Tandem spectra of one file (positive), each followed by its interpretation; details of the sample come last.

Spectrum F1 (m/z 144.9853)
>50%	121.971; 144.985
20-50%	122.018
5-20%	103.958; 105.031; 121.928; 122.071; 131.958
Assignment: Likely inorganic or metal-containing ion. A better scan would help confirm this. RT = 129 s

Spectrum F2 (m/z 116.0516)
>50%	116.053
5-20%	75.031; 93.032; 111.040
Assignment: Tentative composition C5H10NS+. A better scan would help confirm this. RT = 231 s

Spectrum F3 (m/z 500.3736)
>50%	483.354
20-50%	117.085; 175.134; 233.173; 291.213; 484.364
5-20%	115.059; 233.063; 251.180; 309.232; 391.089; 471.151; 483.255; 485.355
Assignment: Likely PPG (8), CC(O)COC(C)COC(C)COC(C)COC(C)COC(C)COC(C)COC(C)CO or a close isomer (C24H50O9, [M+NH4]+). A better scan would help confirm this. RT = 262 s.
Candidates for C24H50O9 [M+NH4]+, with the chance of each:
0.41 PPG (8), CC(O)COC(C)COC(C)COC(C)COC(C)COC(C)COC(C)COC(C)CO
0.07 CC(O)COC(C)COC(C)COC(C)COCC(C)OCC(C)OCC(C)OCC(C)O
0.03 OCCCOCCCOCCCOCCCOCCCOCCCOCCCOCCCO
0.49 none of these

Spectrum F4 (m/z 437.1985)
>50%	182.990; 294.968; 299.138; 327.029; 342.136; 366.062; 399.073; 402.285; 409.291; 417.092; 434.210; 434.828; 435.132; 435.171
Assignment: Tentative composition C24H31ClN2NaO2+. Another ion of the same compound would help confirm this. RT = 309 s

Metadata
MS platform: maXis
Study design: Soil swabs were collected near human cadavers placed outdoors at three facilities across four seasons to follow metabolite changes during decomposition. Blank swabs and solvent blanks were included.
Sample: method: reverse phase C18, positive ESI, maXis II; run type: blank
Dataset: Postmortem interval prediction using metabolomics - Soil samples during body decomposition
